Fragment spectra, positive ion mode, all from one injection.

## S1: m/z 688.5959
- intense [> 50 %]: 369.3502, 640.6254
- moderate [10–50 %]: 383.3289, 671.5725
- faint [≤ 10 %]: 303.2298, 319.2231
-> Tentative composition C47H78NO2+. Retention time: 553 s.
Annotated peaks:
  303.2298 C20H31O2+
  369.3502 C27H45+
  383.3289 C27H43O+
  671.5725 C47H75O2+

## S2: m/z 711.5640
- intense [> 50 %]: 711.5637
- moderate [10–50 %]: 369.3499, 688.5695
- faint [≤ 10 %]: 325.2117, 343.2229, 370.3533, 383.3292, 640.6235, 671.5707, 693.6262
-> Tentative composition C47H76NaO3+. This scan alone may not settle the call. Retention time: 553 s.

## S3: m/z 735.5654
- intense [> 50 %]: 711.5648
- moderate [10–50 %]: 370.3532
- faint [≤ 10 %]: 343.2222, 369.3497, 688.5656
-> The ion is C49H76NaO3+. Another ion of the same compound would help confirm this. Retention time: 553 s.

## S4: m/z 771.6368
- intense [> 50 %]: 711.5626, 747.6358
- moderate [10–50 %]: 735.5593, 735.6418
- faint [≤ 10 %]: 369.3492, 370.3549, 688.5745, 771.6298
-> Tentative composition C44H88N2O6P+. This scan alone may not settle the call. Retention time: 553 s.

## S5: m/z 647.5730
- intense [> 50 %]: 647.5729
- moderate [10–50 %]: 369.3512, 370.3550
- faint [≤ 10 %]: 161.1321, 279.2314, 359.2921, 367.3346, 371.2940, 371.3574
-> Probably CE 18:3, C45H74O2, as [M+H]+. Retention time: 555 s.
Annotated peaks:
  161.1321 C12H17+
  279.2314 C18H31O2+
  359.2921 C24H39O2+
  367.3346 C27H43+
  369.3512 C27H45+
  371.2940 C25H39O2+
  647.5729 precursor

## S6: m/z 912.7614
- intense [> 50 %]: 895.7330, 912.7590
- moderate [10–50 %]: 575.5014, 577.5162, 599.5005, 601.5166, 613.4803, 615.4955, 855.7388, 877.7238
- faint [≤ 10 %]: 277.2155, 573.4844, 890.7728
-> Tentative composition C57H102NO7+. Retention time: 557 s.
Annotated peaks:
  277.2155 C18H29O2+
  573.4844 C37H65O4+
  575.5014 C37H67O4+
  577.5162 C37H69O4+
  599.5005 C39H67O4+
  601.5166 C39H69O4+
  613.4803 C39H65O5+
  615.4955 C39H67O5+
  855.7388 C55H99O6+
  877.7238 C57H97O6+
  895.7330 C57H99O7+
  912.7590 precursor

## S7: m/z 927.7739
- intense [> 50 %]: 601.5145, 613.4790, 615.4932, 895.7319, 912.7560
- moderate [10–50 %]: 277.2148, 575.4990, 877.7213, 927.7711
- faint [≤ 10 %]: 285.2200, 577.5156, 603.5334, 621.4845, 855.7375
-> The ion is C57H103N2O7+. Another ion of the same compound would help confirm this. Retention time: 557 s.
Annotated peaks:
  277.2148 C18H29O2+
  285.2200 C20H29O+
  621.4845 C36H65N2O6+
  912.7560 C56H100N2O7+•
  927.7711 precursor

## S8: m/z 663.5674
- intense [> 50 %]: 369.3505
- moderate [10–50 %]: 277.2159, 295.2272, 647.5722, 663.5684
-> C45H75O3+; most likely C45H74O3 as [M+H]+. No structure assigned. Class: Steroids and steroid derivatives. Retention time: 566 s.
Structure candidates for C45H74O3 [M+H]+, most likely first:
  CCCCCc1oc(CCCCCCC(=O)OC2CCC3(C)C(=CCC4C3CCC3(C)C(C(C)CCCC(C)C)CCC43)C2)c(C)c1C, p=0.14
  something else, p=0.86
Annotated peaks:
  277.2159 C18H29O2+
  295.2272 C18H31O3+
  369.3505 C27H45+
  663.5684 precursor

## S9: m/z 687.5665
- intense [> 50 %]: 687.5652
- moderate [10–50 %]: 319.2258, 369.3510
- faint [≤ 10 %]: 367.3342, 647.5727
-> Tentative formulas, best first: C47H75O3+, score 0.16. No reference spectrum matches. Retention time: 566 s.

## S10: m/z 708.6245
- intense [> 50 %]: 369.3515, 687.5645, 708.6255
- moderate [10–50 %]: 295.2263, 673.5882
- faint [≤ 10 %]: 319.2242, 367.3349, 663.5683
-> Tentatively CCCc1oc(CCCCCCCCCCC(=O)OC2CCC3(C)C(=CCC4C3CCC3(C)C(C(C)CCCC(C)C)CCC43)C2)c(C)c1C or a related isomer (C47H78O3, [M+NH4]+). Class: Steroids and steroid derivatives. Retention time: 566 s.
Annotated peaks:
  295.2263 C18H31O3+
  319.2242 C20H31O3+
  367.3349 C27H43+
  369.3515 C27H45+
  663.5683 C45H75O3+
  673.5882 C47H77O2+
  708.6255 precursor

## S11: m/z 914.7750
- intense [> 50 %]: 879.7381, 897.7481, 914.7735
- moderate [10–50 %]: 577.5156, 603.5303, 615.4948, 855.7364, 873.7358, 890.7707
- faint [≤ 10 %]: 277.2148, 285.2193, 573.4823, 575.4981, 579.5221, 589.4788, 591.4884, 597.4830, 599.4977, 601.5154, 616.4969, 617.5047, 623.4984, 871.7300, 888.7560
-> Tentative composition C57H104NO7+. Retention time: 567 s.
Annotated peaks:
  277.2148 C18H29O2+
  285.2193 C20H29O+
  577.5156 C37H69O4+
  589.4788 C37H65O5+
  597.4830 C39H65O4+
  601.5154 C39H69O4+
  603.5303 C39H71O4+
  615.4948 C39H67O5+
  855.7364 C55H99O6+
  871.7300 C54H97NO7+•
  873.7358 C54H99NO7+•
  879.7381 C57H99O6+
  897.7481 C57H101O7+
  914.7735 precursor

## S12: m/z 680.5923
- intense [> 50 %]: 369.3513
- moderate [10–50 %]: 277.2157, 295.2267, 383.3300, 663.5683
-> Tentatively CCCc1oc(CCCCCCCCC(=O)OC2CCC3(C)C(=CCC4C3CCC3(C)C(C(C)CCCC(C)C)CCC43)C2)c(C)c1C or a related isomer (C45H74O3, [M+NH4]+). Class: Steroids and steroid derivatives. Retention time: 574 s.
Structure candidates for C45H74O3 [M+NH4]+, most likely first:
  CCCCCc1oc(CCCCCCC(=O)OC2CCC3(C)C(=CCC4C3CCC3(C)C(C(C)CCCC(C)C)CCC43)C2)c(C)c1C, p=0.14
  CCCc1oc(CCCCCCCCC(=O)OC2CCC3(C)C(=CCC4C3CCC3(C)C(C(C)CCCC(C)C)CCC43)C2)c(C)c1C, p=0.10
  something else, p=0.76
Annotated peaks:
  277.2157 C18H29O2+
  295.2267 C18H31O3+
  369.3513 C27H45+
  383.3300 C27H43O+
  663.5683 C45H75O3+

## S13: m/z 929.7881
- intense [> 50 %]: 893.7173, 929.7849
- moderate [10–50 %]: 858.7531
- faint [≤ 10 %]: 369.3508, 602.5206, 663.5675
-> Tentative composition C57H105N2O7+. Another ion of the same compound would help confirm this. Much of the strong signal is not assigned to this ion. Retention time: 575 s.

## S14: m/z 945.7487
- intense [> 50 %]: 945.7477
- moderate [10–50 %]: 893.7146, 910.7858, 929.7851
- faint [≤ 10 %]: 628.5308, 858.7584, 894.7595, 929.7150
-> Tentative composition C59H102NaO7+. Another ion of the same compound would help confirm this. Retention time: 575 s.

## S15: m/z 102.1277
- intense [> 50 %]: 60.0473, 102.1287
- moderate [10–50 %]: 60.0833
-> Tentative composition C6H16N+. Retention time: 577 s.

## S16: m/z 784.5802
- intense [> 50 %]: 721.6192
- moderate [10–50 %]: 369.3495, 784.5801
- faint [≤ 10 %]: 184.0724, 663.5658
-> Tentative composition C44H83NO8P+. Retention time: 578 s.

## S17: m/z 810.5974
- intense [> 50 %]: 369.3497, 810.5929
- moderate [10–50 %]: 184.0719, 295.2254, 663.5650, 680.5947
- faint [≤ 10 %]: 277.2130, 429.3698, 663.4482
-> C46H85NO8P+; most likely C46H84NO8P as [M+H]+. No structure assigned. Retention time: 585 s.
Annotated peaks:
  184.0719 C5H15NO4P+
  295.2254 C18H31O3+
  369.3497 C27H45+
  429.3698 C29H49O2+
  810.5929 precursor

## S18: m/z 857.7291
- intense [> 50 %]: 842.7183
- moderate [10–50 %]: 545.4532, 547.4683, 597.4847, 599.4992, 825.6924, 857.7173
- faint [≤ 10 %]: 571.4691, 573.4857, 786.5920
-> Tentative composition C53H97N2O6+. Another ion of the same compound would help confirm this. Retention time: 588 s.

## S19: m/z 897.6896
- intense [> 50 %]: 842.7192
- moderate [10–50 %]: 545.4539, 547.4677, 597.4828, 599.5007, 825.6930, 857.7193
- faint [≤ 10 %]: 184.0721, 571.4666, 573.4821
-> Tentative composition C57H94NaO6+. This scan alone may not settle the call. Retention time: 589 s.

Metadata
Sample origin: Homo sapiens
Sample: material: plasma
Project: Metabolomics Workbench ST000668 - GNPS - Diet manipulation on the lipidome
